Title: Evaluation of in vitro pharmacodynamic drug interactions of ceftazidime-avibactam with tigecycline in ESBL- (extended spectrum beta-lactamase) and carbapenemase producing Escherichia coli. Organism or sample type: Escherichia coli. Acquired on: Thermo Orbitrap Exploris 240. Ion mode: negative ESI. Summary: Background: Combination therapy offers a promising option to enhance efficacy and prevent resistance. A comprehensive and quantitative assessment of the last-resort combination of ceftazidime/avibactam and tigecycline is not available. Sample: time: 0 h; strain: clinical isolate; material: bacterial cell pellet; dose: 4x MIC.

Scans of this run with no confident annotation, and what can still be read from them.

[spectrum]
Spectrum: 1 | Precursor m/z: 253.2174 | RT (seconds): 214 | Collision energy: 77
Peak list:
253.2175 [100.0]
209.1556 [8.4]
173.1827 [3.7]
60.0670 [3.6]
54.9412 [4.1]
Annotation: The ion is C16H29O2-. May be an in-source fragment.

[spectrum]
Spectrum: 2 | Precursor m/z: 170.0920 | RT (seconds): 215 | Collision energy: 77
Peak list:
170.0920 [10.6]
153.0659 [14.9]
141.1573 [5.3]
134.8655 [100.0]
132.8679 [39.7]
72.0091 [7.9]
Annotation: No confident formula. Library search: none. The spectrum may be mixed.

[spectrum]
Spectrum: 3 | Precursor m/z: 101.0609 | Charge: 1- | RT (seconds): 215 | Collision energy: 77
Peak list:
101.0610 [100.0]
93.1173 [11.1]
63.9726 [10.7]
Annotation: The ion is C5H9O2-. This scan alone may not settle the call.

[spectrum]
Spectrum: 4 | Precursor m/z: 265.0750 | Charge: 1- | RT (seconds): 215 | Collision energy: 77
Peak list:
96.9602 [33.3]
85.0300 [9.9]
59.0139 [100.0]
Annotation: Likely formula C10H18O6S ([M-H]-, ion C10H17O6S-). This scan alone may not settle the call. (p = 0.71).
Assigned peaks: 59.0139 C2H3O2-; 85.0300 C4H5O2- (loss of C6H12O4S); 96.9602 HO4S- (loss of C10H16O2)

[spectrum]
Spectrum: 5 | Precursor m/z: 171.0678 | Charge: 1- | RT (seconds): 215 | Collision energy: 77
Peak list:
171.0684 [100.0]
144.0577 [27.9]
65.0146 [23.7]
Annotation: Likely formula C9H8N4 ([M-H]-, ion C9H7N4-). This scan alone may not settle the call. (p = 0.88) The spectrum may be mixed.
Assigned peaks: 65.0146 C3HN2- (loss of C6H6N2); 144.0577 C8H6N3- (loss of HCN); 171.0684 C9H7N4- (precursor)
Structure candidates for C9H8N4 [M-H]-, most likely first: 2-ethylpropane-1,1,3,3-tetracarbonitrile, CCC(C(C#N)C#N)C(C#N)C#N, p=0.28; 2,2-dimethylpropane-1,1,3,3-tetracarbonitrile, CC(C)(C(C#N)C#N)C(C#N)C#N, p=0.20; 2-amino-4,6-dimethylpyridine-3,5-dicarbonitrile, Cc1nc(N)c(C#N)c(C)c1C#N, p=0.08; 4-amino-2-methylpenta-1,3-diene-1,1,3-tricarbonitrile, CC(N)=C(C#N)C(C)=C(C#N)C#N, p=0.03; other, p=0.41

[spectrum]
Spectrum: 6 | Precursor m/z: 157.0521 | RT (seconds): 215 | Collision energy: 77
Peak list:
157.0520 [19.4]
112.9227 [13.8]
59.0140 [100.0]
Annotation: The ion is C8H5N4-. This scan alone may not settle the call. Much of the strong signal is not assigned to this ion. The spectrum may be mixed.

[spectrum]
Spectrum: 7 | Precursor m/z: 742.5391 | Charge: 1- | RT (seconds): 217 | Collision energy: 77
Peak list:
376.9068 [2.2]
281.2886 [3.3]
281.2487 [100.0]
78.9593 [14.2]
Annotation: Likely formula C41H78NO8P ([M-H]-, ion C41H77NO8P-). Likely class: Glycerophospholipids. (p = 0.87).
Assigned peaks: 78.9593 O3P-; 281.2487 C18H33O2-

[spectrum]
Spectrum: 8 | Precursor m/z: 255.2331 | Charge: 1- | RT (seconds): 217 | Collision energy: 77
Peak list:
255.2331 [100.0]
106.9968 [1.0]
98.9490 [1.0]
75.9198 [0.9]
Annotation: The ion is C16H31O2-. May be an in-source fragment.

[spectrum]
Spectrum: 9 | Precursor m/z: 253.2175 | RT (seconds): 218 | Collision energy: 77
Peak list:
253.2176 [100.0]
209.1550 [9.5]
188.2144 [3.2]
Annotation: Likely formula C16H30O2 ([M-H]-, ion C16H29O2-). This scan alone may not settle the call. (p = 0.73).
Assigned peaks: 209.1550 C13H21O2- (loss of C3H8); 253.2176 C16H29O2- (precursor)

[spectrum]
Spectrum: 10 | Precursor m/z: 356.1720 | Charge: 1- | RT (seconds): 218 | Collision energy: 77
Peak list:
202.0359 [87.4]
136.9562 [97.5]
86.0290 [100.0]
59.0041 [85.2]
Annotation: Tentative composition C17H26NO7-. This scan alone may not settle the call. Much of the strong signal is not assigned to this ion.

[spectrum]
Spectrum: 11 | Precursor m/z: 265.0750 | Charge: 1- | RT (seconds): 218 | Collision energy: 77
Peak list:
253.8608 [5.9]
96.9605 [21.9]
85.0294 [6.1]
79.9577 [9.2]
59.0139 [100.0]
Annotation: The ion is C10H17O6S-. This scan alone may not settle the call. (p = 0.93).
Assigned peaks: 59.0139 C2H3O2-; 85.0294 C4H5O2- (loss of C6H12O4S); 96.9605 HO4S- (loss of C10H16O2)

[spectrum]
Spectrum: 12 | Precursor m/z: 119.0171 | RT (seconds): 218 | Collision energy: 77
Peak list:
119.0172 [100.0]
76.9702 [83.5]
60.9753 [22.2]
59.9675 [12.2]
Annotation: Tentative composition C4H7O2S-. Likely class: Sulfonyls. (p = 0.51).
Assigned peaks: 60.9753 CHOS- (loss of C3H6O); 76.9702 CHO2S- (loss of C3H6); 119.0172 C4H7O2S- (precursor)

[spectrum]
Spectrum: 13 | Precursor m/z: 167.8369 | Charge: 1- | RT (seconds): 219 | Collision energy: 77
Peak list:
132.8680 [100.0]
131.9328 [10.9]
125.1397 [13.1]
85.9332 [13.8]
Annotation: Reads as inorganic or metal-containing ion. (p = 0.65)

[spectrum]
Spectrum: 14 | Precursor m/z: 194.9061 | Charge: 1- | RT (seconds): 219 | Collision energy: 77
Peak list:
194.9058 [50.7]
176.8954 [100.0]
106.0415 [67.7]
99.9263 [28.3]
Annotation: Reads as inorganic or metal-containing ion. (p = 0.80)

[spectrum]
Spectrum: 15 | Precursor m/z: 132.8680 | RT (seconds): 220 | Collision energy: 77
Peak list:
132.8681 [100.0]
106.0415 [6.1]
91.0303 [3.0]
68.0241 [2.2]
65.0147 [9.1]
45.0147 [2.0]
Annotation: No confident formula. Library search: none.

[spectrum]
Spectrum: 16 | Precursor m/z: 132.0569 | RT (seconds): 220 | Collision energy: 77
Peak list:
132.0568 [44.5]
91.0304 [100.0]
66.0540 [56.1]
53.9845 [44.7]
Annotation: Likely formula C7H7N3 ([M-H]-, ion C7H6N3-).
